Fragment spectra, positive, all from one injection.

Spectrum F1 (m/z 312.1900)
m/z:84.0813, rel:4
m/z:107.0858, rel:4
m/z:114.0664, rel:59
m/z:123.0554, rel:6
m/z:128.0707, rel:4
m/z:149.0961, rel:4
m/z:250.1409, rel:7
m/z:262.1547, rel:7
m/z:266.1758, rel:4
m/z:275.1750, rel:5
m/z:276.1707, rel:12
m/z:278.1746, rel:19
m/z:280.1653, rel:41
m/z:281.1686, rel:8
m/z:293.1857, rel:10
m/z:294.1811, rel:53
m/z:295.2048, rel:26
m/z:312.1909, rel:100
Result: Tentative composition C15H26N3O4+. RT 138 s.

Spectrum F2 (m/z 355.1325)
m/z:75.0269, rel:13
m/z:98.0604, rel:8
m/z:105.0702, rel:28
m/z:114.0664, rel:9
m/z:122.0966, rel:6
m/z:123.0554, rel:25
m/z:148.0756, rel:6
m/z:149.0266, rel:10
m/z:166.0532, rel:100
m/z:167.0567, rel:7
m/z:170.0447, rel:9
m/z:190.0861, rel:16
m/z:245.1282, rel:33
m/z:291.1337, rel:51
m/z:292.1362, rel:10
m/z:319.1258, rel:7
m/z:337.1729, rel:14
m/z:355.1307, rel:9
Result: Ranked ion formulas (unconfirmed): C16H23N2O5S+ 0.49. Small ions: 123.0554 C6H7N2O+, 114.0664 C4H8N3O+, 105.0702 C8H9+. RT 138 s.

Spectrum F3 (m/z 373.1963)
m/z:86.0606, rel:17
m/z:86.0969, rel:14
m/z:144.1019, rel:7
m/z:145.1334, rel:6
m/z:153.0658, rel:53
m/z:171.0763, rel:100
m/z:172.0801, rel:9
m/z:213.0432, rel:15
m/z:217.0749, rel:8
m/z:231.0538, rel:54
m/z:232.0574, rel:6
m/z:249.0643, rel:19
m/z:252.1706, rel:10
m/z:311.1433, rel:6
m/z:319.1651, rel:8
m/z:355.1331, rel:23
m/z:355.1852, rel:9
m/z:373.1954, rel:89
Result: Small ions: 171.0763 C7H11N2O3+, 86.0969 C5H12N+, 86.0606 C4H8NO+. RT 138 s.

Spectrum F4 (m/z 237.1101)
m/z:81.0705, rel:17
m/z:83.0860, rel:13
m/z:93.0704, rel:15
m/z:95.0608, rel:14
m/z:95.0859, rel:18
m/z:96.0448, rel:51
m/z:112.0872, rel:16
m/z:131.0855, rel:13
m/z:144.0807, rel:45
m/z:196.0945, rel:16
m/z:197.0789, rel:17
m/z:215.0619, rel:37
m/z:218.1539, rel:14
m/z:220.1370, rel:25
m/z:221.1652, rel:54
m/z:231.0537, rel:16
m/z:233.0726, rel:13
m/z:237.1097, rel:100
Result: Tentative composition C11H18NaO4+. This ion alone may not settle the call. RT 139 s.

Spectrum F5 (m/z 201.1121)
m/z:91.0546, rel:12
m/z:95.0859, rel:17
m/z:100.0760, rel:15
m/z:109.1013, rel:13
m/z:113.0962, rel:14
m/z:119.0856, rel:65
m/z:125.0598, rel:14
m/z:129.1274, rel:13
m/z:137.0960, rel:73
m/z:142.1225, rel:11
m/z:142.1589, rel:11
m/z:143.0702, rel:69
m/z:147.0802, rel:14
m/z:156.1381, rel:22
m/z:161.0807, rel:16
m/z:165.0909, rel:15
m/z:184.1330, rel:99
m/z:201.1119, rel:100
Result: C10H17O4+; most likely C10H16O4 as [M+H]+. No structure assigned. RT 140 s.

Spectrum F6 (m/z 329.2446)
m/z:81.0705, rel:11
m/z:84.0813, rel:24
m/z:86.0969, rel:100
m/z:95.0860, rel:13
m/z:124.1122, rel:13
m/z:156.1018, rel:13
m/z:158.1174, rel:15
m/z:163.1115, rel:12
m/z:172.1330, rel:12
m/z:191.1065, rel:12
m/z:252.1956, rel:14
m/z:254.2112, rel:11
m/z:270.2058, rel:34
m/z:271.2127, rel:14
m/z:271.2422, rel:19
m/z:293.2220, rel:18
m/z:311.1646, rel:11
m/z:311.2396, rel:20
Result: Ranked ion formulas (unconfirmed): C17H33N2O4+ 0.10. Small ions: 124.1122 C8H14N+, 86.0969 C5H12N+, 84.0813 C5H10N+. RT 140 s.

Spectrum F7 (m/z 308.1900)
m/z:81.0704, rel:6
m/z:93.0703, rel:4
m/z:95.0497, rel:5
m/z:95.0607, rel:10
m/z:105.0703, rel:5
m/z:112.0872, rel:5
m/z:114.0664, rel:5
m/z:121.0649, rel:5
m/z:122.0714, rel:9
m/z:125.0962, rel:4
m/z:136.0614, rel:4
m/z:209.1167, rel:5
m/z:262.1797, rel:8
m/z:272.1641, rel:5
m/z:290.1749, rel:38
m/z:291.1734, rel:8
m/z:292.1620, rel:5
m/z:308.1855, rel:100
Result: Small ions: 122.0714 C6H8N3+, 95.0607 C5H7N2+, 81.0704 C6H9+. RT 140 s.

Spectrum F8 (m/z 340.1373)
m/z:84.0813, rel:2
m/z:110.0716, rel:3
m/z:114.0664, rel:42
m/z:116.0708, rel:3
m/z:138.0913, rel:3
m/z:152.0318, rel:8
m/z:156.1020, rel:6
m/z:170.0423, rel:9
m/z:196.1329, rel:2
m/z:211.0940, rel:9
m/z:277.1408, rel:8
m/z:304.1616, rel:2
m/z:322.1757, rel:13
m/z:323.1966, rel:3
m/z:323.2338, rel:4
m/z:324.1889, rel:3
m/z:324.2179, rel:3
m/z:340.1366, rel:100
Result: Ion formula C14H23NNaO7+; adduct and structure open. This ion alone may not settle the call. RT 140 s.

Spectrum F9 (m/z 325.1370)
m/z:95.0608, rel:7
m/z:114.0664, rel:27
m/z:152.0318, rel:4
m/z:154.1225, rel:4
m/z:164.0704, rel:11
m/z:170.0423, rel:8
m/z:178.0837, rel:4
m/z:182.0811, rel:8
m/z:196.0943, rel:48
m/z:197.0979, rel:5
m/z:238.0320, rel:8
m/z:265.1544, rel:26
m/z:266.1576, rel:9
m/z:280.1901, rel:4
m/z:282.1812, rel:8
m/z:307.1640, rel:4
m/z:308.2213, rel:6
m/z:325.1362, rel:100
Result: C13H22N2NaO6+; most likely C13H22N2O6 as [M+Na]+. No structure assigned. Class: Carboxylic acids and derivatives. This ion alone may not settle the call. RT 140 s.

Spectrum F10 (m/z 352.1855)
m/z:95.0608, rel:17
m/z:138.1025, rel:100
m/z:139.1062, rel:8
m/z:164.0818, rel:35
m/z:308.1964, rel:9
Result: Small ions: 138.1025 C7H12N3+, 95.0608 C5H7N2+. RT 142 s.

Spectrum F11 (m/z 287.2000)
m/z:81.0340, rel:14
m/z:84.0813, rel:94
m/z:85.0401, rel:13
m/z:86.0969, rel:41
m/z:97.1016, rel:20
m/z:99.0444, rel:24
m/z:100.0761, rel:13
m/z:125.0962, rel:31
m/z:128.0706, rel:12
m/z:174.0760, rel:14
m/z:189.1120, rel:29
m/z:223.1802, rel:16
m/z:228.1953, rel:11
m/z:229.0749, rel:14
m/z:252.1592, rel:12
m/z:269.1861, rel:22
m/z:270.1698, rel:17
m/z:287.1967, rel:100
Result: Small ions: 99.0444 C5H7O2+, 86.0969 C5H12N+, 84.0813 C5H10N+. RT 142 s.

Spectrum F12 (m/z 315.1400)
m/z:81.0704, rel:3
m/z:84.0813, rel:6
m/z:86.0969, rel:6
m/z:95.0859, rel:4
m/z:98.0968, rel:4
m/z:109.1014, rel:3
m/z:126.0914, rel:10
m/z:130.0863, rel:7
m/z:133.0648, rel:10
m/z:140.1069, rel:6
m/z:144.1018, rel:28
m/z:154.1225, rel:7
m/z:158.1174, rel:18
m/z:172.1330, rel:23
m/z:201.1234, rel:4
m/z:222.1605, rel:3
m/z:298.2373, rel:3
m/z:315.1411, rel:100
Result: Ranked ion formulas (unconfirmed): C10H23N2O9+ 0.20. Small ions: 95.0859 C7H11+, 86.0969 C5H12N+, 84.0813 C5H10N+. RT 143 s.

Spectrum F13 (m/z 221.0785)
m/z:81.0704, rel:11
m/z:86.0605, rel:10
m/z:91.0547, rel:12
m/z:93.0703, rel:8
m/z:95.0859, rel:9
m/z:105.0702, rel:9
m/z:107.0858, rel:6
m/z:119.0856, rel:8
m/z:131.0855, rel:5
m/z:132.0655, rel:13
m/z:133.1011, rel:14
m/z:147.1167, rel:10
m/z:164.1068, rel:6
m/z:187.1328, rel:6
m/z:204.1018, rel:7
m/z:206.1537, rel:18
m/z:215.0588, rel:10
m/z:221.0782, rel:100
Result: C10H14NaO4+; most likely C10H14O4 as [M+Na]+. No structure assigned. RT 144 s.

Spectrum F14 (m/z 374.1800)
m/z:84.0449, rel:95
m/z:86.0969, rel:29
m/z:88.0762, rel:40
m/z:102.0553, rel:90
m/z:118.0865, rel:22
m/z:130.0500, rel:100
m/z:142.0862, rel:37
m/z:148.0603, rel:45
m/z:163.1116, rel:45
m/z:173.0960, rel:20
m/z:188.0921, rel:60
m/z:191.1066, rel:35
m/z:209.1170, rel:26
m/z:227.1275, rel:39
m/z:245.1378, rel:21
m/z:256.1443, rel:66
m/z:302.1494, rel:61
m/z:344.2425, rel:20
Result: Ranked ion formulas (unconfirmed): C17H28NO8+ 0.29. Losses from the precursor: C5H7NO3 to 245.1378. Small ions: 130.0500 C5H8NO3+, 102.0553 C4H8NO2+, 84.0449 C4H6NO+. RT 146 s.

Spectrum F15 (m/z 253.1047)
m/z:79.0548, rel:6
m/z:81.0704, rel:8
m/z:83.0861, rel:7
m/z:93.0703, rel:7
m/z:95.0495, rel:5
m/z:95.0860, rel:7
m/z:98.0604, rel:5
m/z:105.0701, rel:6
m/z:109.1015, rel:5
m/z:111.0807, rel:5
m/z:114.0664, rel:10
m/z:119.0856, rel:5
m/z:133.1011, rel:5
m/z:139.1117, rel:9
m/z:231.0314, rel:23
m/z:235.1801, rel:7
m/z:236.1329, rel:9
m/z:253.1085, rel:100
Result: Small ions: 139.1117 C9H15O+, 114.0664 C4H8N3O+, 81.0704 C6H9+. RT 146 s.

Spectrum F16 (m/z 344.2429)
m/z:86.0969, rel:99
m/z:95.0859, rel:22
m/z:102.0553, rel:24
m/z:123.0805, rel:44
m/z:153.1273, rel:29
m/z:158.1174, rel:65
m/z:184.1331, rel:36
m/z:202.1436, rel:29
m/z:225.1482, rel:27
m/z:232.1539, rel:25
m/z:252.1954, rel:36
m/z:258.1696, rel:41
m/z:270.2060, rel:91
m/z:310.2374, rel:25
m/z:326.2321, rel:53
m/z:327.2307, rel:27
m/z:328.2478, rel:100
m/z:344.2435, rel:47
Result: Tentative composition C18H34NO5+. RT 147 s.

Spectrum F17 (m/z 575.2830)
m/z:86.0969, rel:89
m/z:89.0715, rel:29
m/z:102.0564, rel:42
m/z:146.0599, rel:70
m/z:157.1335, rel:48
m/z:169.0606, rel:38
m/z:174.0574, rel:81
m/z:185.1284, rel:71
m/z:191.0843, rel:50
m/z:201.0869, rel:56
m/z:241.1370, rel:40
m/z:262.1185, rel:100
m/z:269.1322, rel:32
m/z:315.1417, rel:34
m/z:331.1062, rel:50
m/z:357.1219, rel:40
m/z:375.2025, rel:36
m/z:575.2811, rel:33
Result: Small ions: 169.0606 C7H9N2O3+, 89.0715 C3H9N2O+, 86.0969 C5H12N+. RT 148 s.

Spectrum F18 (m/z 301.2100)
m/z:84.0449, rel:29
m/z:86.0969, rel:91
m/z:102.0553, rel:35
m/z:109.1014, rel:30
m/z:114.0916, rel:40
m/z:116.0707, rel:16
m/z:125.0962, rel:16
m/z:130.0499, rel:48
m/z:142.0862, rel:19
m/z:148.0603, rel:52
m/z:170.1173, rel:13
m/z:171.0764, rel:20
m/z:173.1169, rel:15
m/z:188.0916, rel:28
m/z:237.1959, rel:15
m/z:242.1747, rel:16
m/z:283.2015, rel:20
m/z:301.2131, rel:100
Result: Small ions: 86.0969 C5H12N+, 84.0449 C4H6NO+. RT 148 s.

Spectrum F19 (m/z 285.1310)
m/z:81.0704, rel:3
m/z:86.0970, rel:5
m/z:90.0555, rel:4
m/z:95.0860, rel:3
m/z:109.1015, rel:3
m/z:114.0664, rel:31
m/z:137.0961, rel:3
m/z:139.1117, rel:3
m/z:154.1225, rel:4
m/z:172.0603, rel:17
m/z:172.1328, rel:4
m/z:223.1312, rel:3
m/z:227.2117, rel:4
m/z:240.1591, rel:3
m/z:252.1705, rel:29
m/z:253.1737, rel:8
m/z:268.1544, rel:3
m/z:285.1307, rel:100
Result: Small ions: 114.0664 C4H8N3O+, 90.0555 C3H8NO2+, 86.0970 C5H12N+. RT 151 s.

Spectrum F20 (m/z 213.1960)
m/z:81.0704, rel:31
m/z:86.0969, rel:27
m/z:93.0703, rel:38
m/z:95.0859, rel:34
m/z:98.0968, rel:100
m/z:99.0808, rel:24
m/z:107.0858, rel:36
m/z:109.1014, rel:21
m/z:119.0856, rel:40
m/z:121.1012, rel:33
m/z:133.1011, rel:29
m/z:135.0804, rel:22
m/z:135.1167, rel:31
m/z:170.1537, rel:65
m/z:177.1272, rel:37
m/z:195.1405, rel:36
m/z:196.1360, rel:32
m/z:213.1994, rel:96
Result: Ranked ion formulas (unconfirmed): C12H25N2O+ 0.36. Small ions: 98.0968 C6H12N+, 95.0859 C7H11+, 81.0704 C6H9+. RT 151 s.

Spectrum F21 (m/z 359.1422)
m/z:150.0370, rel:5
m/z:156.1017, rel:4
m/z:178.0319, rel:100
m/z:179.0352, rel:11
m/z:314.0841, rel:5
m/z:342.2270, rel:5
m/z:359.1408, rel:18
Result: [M+H]+ of C19H22N2O3S; best candidate, uncertain: Deacetyl-O-demethyldiltiazem, CN(C)CCN1C(=O)C(O)C(c2ccc(O)cc2)Sc2ccccc21. Class: Benzothiazepines. RT 151 s.
Structure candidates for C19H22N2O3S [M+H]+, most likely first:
  0.69 Deacetyl-O-demethyldiltiazem, CN(C)CCN1C(=O)C(O)C(c2ccc(O)cc2)Sc2ccccc21
  0.31 not listed

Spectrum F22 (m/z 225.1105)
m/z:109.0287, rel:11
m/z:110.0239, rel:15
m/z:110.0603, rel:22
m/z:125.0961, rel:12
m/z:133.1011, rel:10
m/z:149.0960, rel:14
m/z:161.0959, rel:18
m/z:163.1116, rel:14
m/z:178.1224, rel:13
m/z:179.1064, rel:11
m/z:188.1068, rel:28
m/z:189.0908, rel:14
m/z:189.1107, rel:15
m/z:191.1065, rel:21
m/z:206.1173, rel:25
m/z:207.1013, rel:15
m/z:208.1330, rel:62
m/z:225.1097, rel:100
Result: Losses from the precursor: H2O to 207.1013, 2 H2O to 189.0908, CH2O2 to 179.1064, CH2O2 + H2O to 161.0959. Small ions: 109.0287 C6H5O2+. RT 151 s.

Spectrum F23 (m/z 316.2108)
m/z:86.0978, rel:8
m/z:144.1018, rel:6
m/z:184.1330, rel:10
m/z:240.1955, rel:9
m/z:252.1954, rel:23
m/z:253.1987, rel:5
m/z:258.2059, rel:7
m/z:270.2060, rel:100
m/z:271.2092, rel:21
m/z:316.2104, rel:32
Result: C16H30NO5+; most likely C16H29NO5 as [M+H]+. No structure assigned. Class: Carboxylic acids and derivatives. RT 152 s.

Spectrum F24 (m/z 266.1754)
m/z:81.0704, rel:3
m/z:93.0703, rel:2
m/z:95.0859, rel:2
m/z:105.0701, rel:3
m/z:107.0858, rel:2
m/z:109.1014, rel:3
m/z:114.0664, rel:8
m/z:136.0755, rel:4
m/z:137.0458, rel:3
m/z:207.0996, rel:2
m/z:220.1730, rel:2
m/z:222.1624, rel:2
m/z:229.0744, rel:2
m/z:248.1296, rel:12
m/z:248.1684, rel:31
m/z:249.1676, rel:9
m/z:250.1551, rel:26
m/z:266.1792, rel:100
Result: Small ions: 109.1014 C8H13+, 105.0701 C8H9+, 81.0704 C6H9+. RT 152 s.

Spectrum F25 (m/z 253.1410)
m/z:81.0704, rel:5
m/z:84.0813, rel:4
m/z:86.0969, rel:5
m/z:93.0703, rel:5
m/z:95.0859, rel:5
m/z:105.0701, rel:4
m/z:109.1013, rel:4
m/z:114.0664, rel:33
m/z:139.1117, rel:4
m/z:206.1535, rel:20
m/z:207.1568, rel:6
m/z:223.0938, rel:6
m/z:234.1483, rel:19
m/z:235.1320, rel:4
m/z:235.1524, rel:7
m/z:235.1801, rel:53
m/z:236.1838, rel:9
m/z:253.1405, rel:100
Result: Tentative composition C12H22NaO4+. This spectrum alone may not be enough to confirm it. RT 152 s.

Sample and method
Organism listed for the study: Homo sapiens
MS platform: Q Exactive
Preparation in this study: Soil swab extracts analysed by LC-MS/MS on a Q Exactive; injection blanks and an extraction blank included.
Material: soil beneath corpse left hip
Health: post rupture
Treatment: corpse decomposition
Setting: pine forest
Time: 18 days since placement
Title: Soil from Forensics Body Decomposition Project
Tags: Corpse, Swab, Decomposition
Accession: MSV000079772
